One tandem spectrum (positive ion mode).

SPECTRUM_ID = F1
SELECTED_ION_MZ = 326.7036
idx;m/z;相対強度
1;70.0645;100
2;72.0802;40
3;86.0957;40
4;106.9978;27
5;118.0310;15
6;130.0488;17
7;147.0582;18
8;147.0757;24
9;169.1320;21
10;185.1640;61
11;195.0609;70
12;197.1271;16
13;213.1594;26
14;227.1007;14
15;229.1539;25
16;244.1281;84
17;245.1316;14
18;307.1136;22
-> By mass alone: 86.0957 C5H12N+, 72.0802 C4H10N+, 70.0645 C4H8N+. No formula scored well. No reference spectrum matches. It comes off at 4.3 min.

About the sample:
Source: Burkholderia
MS platform: impact
Extract: solid-phase extraction
Medium: LB
Time: 48 h
Strain: Burkholderia cenocepacia K56-2
Title: Burkholderia trimethoprim LB
